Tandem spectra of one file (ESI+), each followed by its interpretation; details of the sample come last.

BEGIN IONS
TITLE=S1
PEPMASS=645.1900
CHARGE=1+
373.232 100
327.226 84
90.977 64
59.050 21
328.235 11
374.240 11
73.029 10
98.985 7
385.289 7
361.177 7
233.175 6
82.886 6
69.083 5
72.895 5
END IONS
Fragments with one fitting formula: 73.029 C3H5O2+, 59.050 C3H7O+. Eluted at 399 s.

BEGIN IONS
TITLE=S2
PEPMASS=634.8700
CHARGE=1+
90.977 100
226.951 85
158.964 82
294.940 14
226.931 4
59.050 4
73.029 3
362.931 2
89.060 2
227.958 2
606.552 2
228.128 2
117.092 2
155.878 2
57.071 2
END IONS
Likely inorganic or metal-containing ion. Eluted at 399 s.

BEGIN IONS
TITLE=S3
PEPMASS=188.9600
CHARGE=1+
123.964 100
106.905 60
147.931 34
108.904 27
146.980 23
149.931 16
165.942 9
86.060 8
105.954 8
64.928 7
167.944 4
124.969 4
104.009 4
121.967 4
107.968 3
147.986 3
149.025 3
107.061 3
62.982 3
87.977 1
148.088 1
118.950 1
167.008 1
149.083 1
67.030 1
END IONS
Likely inorganic or metal-containing ion. Eluted at 402 s.

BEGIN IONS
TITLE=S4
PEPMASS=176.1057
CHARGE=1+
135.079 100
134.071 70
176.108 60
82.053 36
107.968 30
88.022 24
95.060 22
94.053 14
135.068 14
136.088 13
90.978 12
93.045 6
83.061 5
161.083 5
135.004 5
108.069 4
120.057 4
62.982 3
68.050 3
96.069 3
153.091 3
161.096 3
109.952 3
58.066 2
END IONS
Not annotated. Eluted at 402 s.

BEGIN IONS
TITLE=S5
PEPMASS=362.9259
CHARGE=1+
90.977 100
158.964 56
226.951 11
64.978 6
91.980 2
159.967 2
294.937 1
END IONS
Likely salt cluster ion: C5H5O10Na6+. Eluted at 402 s.

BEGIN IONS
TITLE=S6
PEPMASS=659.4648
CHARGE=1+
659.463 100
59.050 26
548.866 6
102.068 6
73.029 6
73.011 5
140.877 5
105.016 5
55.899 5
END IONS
Fragments with one fitting formula: 73.029 C3H5O2+, 59.050 C3H7O+. Eluted at 403 s.

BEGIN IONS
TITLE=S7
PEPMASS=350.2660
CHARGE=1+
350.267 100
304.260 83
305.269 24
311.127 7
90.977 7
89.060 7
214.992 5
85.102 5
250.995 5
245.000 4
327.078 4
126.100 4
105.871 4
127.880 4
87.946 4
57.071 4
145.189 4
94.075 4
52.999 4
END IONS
Mass differences fit CH2O2 to 304.260. Fragments with one fitting formula: 89.060 C4H9O2+, 85.102 C6H13+. Eluted at 403 s.

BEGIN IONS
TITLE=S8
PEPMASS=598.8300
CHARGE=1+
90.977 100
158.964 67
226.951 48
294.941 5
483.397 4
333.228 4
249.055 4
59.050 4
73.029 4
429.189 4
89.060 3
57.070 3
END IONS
Likely inorganic or metal-containing ion. Eluted at 406 s.

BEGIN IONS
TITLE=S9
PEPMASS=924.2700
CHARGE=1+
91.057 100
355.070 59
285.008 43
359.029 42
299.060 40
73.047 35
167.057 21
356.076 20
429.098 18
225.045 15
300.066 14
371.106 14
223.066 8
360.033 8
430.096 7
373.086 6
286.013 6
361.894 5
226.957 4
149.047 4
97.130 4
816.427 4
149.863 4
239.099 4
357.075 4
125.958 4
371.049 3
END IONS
Likely siloxane background ion. Eluted at 408 s.

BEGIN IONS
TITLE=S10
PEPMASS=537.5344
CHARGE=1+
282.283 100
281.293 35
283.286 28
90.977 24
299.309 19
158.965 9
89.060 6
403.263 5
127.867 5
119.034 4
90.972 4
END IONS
Composition C34H69N2O2+; not identified further. This scan alone may not settle the call. Much of the strong signal is not assigned to this ion. Eluted at 409 s.

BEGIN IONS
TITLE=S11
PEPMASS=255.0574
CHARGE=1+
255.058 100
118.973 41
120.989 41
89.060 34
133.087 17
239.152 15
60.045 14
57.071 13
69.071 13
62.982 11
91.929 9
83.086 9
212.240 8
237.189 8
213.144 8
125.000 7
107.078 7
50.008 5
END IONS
Fragments with one fitting formula: 89.060 C4H9O2+, 60.045 C2H6NO+. Often a marker: 89.060 (polyethylene glycol unit); isomers are possible. Eluted at 410 s.

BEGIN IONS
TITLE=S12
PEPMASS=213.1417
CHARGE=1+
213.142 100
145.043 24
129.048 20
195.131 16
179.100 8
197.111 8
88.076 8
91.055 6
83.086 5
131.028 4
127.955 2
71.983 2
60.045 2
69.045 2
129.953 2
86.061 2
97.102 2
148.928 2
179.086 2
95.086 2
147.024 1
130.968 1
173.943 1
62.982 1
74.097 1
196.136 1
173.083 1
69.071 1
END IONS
Mass differences fit H2O to 195.131. Fragments with one fitting formula: 97.102 C7H13+, 95.086 C7H11+, 83.086 C6H11+, 74.097 C4H12N+, 69.045 C3H5N2+. Eluted at 410 s.

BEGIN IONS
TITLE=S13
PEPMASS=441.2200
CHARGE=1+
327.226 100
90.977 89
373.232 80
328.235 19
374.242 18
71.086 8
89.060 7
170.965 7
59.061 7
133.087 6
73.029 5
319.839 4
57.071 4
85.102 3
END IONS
Fragments with one fitting formula: 89.060 C4H9O2+, 71.086 C5H11+, 59.061 C2H7N2+. Eluted at 411 s.

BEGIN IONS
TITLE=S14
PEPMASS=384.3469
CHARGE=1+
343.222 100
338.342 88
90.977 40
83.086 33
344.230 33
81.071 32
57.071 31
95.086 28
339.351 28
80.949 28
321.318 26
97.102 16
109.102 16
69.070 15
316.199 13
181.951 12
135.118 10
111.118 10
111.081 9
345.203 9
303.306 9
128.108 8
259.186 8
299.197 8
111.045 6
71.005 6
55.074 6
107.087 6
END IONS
Best ion formula, uncertain: C23H46NO3+. Eluted at 411 s.
Peak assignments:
57.071 C4H9+
69.070 C5H9+
81.071 C6H9+
83.086 C6H11+
95.086 C7H11+
97.102 C7H13+
109.102 C8H13+
111.045 C6H7O2+
111.081 C7H11O+
111.118 C8H15+
128.108 C7H14NO+
135.118 C10H15+
303.306 C22H39+
321.318 C22H41O+
338.342 C22H44NO+

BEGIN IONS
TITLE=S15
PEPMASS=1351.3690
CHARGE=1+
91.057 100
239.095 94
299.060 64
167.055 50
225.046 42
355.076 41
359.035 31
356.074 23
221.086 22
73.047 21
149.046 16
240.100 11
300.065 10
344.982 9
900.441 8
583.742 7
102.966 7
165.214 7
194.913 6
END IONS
Likely siloxane background ion. Eluted at 413 s.

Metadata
Sample origin: Homo sapiens
Mass spectrometer: Q Exactive
Preparation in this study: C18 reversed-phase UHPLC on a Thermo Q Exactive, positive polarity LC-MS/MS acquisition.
Material: feces
Method: C18 RP-UHPLC, positive mode, Q Exactive
Title: ONR HumanStudy
Accession: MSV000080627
